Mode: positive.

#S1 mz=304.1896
117.0618 5.6; 130.0660 5.6 [C9H8N+]; 132.0400 5.9; 146.0568 6.4; 148.0665 9.4; 158.0615 8.2 [C10H8NO+]; 160.0744 8.4 [C10H10NO+]; 161.0921 7.1; 162.0482 6.9; 163.0559 6.6 [C13H7+]
174.0449 9.7; 175.0630 6.1; 176.0706 11.5 [C10H10NO2+]; 180.0656 7.4 [C9H10NO3+]; 181.0935 5.6; 183.0680 5.9; 184.0735 6.1; 186.0940 13.8; 198.0934 33.7; 211.0241 6.9
212.9917 5.1; 215.0899 6.9; 217.0669 5.4; 240.1313 7.4; 286.1808 100.0 [C18H24NO2+ (loss of H2O)]; 287.1820 25.5; 288.1801 8.9; 304.1905 12.8 [C18H26NO3+ (precursor)]
ID: Ion formula probably C18H26NO3+. Confidence 0.79. Eluted at 4.0 min.

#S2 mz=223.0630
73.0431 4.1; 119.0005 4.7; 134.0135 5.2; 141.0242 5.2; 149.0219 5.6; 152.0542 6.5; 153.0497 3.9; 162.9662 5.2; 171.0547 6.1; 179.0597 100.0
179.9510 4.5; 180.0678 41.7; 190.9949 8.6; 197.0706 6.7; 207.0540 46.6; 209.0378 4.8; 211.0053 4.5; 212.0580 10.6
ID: Reads as calcium adduct ion (CaC10H15O3+). A better scan would help confirm this. Confidence 0.81. Eluted at 3.8 min.

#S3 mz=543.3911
124.1235 2.2; 160.0823 2.7; 173.0865 2.5; 270.1820 32.8 [C18H24NO+]; 271.1842 5.2; 272.2000 100.0 [C18H26NO+]; 273.2038 22.9; 274.2506 2.6; 288.1922 2.1
ID: Ion formula probably C36H51N2O2+. Confidence 0.82. Eluted at 4.6 min.

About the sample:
Source: Pseudomonas aeruginosa
Acquired on: microTOF LC
Extract: ethyl acetate/methanol
Genotype: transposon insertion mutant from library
Strain: PA14
Study: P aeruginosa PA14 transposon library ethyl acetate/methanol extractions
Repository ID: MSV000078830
